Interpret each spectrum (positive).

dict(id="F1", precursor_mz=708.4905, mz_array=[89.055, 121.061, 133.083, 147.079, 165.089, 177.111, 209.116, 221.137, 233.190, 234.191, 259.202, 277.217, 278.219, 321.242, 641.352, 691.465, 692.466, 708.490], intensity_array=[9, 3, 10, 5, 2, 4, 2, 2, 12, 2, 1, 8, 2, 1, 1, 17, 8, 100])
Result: [M+NH4]+ of C36H66O12; best candidate, uncertain: Octoxynol-11, CC(C)(C)CC(C)(C)c1ccc(OCCOCCOCCOCCOCCOCCOCCOCCOCCOCCOCCO)cc1. Estimated probability 0.51. tR 821 s.
Peak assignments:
- m/z 147.079 C10H11O+
- m/z 165.089 C10H13O2+
- m/z 177.111 C8H17O4+
- m/z 209.116 C12H17O3+
- m/z 221.137 C10H21O5+
- m/z 233.190 C16H25O+
- m/z 277.217 C18H29O2+
- m/z 321.242 C20H33O3+
- m/z 691.465 C36H67O12+ (loss of NH3)
- m/z 708.490 C36H70NO12+ (precursor)
Structure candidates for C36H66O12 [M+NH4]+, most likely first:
- Octoxynol-11, CC(C)(C)CC(C)(C)c1ccc(OCCOCCOCCOCCOCCOCCOCCOCCOCCOCCOCCO)cc1 0.51
- CCCCCCCCc1ccc(OCCOCCOCCOCCOCCOCCOCCOCCOCCOCCOCCO)cc1 0.11
- other 0.38

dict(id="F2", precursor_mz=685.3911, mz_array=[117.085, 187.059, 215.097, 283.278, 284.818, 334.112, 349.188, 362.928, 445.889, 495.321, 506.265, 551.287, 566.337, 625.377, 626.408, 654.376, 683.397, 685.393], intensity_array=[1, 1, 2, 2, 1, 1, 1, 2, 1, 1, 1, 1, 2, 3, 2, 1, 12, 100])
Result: Composition C34H62KO11+; not identified further. Another ion of the same compound would help confirm this. tR 821 s.

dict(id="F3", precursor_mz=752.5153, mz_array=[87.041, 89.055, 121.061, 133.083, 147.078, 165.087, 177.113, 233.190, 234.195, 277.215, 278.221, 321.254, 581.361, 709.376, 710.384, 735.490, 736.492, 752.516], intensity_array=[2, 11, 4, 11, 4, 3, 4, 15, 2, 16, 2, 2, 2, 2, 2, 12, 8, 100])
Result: C38H74NO13+; most likely C38H70O13 as [M+NH4]+. No structure assigned. A better scan would help confirm this. Estimated probability 0.83. tR 823 s.
Peak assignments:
- m/z 177.113 C8H17O4+
- m/z 233.190 C16H25O+
- m/z 277.215 C18H29O2+
- m/z 321.254 C24H33+
- m/z 735.490 C38H71O13+ (loss of NH3)
- m/z 752.516 C38H74NO13+ (precursor)
Structure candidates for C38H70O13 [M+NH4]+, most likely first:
- CC(C)(C)CC(C)(C)c1ccc(OCCOCCOCCOCCOCCOCCOCCOCCOCCOCCOCCOCCO)cc1 0.42
- CCCCCCCCc1ccc(OCCOCCOCCOCCOCCOCCOCCOCCOCCOCCOCCOCCO)cc1 0.12
- other 0.46

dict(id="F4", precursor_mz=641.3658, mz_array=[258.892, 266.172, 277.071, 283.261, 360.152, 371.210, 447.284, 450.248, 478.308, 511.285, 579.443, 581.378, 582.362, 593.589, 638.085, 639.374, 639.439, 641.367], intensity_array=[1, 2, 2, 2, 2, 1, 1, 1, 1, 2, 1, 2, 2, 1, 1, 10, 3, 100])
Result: Composition C32H58KO10+; not identified further. Another ion of the same compound would help confirm this. tR 823 s.

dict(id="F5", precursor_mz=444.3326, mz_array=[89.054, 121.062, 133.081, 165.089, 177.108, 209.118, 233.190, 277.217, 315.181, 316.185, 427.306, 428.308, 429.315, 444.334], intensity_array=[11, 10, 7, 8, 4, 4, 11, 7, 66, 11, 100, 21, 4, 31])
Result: Likely CC(C)(C)CC(C)(C)c1ccc(OCCOCCOCCOCCOCCO)cc1 (C24H42O6, [M+NH4]+). Class: Benzene and substituted derivatives. Estimated probability 0.75. tR 824 s.
Peak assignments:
- m/z 165.089 C10H13O2+
- m/z 209.118 C12H17O3+
- m/z 233.190 C16H25O+
- m/z 315.181 C16H27O6+
- m/z 427.306 C24H43O6+ (loss of NH3)
- m/z 444.334 C24H46NO6+ (precursor)
Structure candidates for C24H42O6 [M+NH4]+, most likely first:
- CC(C)(C)CC(C)(C)c1ccc(OCCOCCOCCOCCOCCO)cc1 0.75
- CCCCCC(C)(C)c1ccc(OCCOCCOCCOCCOCCO)cc1 0.05
- other 0.20

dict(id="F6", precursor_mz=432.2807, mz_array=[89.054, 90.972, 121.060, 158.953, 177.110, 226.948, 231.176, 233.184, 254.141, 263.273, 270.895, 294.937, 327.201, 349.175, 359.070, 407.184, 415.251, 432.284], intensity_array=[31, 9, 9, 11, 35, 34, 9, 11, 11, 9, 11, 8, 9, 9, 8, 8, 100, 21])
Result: Composition C18H42NO10+; not identified further. A better scan would help confirm this. Much of the strong signal is not assigned to this ion. tR 826 s.

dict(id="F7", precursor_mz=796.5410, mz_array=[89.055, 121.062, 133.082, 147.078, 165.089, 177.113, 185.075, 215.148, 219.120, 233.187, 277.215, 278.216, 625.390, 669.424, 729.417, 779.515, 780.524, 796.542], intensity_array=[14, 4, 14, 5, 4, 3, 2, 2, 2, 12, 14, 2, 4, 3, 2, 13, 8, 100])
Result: Tentative composition C40H78NO14+. Estimated probability 0.75. tR 827 s.
Peak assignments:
- m/z 165.089 C10H13O2+
- m/z 219.120 C10H19O5+
- m/z 233.187 C16H25O+
- m/z 277.215 C18H29O2+
- m/z 779.515 C40H75O14+ (loss of NH3)
Structure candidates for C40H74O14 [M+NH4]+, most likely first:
- CCCCCCCCc1ccc(OCCOCCOCCOCCOCCOCCOCCOCCOCCOCCOCCOCCOCCO)cc1 0.14
- Triton X-100.13, CC(C)(C)CC(C)(C)c1ccc(OCCOCCOCCOCCOCCOCCOCCOCCOCCOCCOCCOCCOCCO)cc1 0.11
- other 0.75

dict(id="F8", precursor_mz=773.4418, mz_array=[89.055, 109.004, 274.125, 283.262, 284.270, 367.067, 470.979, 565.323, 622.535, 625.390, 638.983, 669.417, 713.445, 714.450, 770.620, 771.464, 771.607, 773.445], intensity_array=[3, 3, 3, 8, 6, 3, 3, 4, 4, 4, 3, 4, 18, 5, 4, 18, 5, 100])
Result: Tentative composition C41H66NaO12+. A better scan would help confirm this. Estimated probability 0.72. tR 827 s.
Peak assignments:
- m/z 283.262 C18H35O2+
- m/z 367.067 C16H15O10+
- m/z 773.445 C41H66NaO12+ (precursor)
Structure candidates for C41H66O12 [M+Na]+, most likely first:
- alpha-Hederin, CC1OC(OC2C(OC3CCC4(C)C(CCC5(C)C4CC=C4C6CC(C)(C)CCC6(C(=O)O)CCC45C)C3(C)CO)OCC(O)C2O)C(O)C(O)C1O 0.14
- other 0.86

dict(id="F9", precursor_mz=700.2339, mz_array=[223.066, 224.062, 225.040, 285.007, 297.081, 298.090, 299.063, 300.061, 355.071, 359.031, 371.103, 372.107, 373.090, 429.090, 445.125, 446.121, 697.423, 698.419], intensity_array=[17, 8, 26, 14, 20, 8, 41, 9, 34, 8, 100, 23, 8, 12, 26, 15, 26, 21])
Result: Reads as siloxane background ion. A better scan would help confirm this. Estimated probability 0.93. tR 828 s.

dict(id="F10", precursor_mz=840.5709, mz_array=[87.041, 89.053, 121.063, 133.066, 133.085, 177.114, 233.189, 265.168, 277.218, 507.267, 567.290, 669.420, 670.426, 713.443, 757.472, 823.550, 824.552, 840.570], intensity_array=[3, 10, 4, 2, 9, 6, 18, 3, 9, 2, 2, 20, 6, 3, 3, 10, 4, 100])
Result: Composition C42H82NO15+; not identified further. A better scan would help confirm this. Estimated probability 0.91. tR 830 s.
Peak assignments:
- m/z 121.063 C8H9O+
- m/z 233.189 C16H25O+
- m/z 277.218 C18H29O2+
- m/z 840.570 C42H82NO15+ (precursor)

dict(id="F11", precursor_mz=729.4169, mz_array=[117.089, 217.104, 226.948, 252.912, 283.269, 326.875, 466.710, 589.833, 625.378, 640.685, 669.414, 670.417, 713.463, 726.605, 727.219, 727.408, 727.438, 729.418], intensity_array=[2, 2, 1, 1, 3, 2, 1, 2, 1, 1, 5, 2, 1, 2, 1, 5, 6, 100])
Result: Composition C36H66KO12+; not identified further. Another ion of the same compound would help confirm this. tR 834 s.

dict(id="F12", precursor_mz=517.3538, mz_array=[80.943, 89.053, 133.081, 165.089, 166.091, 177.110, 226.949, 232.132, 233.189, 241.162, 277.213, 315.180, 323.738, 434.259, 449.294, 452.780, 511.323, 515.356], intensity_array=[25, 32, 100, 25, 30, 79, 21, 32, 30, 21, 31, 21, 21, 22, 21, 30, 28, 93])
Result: Tentative composition C28H51O8+. The selected precursor is its M+2 isotope peak. tR 834 s.

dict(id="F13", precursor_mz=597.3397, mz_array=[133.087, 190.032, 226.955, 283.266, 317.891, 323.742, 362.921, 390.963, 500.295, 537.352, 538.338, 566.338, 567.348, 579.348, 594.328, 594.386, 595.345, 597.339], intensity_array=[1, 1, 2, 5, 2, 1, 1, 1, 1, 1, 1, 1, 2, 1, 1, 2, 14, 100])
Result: Composition C30H54KO9+; not identified further. Another ion of the same compound would help confirm this. tR 838 s.

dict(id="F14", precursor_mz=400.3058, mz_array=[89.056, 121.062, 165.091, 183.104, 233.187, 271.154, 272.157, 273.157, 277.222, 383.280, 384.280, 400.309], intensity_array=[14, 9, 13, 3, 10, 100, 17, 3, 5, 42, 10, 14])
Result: Composition C22H42NO5+; not identified further. A better scan would help confirm this. Estimated probability 0.96. tR 839 s.
Peak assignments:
- m/z 165.091 C10H13O2+
- m/z 271.154 C14H23O5+
- m/z 383.280 C22H39O5+ (loss of NH3)

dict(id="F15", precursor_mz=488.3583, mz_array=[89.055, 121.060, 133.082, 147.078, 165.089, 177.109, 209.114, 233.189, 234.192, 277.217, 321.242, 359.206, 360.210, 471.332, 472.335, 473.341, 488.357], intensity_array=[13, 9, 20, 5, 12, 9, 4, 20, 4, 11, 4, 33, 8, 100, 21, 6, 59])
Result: Likely CC(C)(C)CC(C)(C)c1ccc(OCCOCCOCCOCCOCCOCCO)cc1 (C26H46O7, [M+NH4]+). Class: Benzene and substituted derivatives. Estimated probability 0.76. tR 844 s.
Peak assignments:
- m/z 147.078 C10H11O+
- m/z 165.089 C10H13O2+
- m/z 233.189 C16H25O+
- m/z 359.206 C18H31O7+
- m/z 471.332 C26H47O7+ (loss of NH3)
- m/z 488.357 C26H50NO7+ (precursor)
Structure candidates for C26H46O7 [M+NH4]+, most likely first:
- CC(C)(C)CC(C)(C)c1ccc(OCCOCCOCCOCCOCCOCCO)cc1 0.76
- other 0.24

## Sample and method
Species: Citrus sinensis
MS platform: maXis 4G
Study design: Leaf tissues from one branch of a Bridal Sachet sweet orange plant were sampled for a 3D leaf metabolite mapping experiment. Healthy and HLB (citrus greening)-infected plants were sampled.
Material: leaf
Extract: ethanol (100%)
Study: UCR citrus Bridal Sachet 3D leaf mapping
Tags: citrus, orange, HLB, greening, leaf
Repository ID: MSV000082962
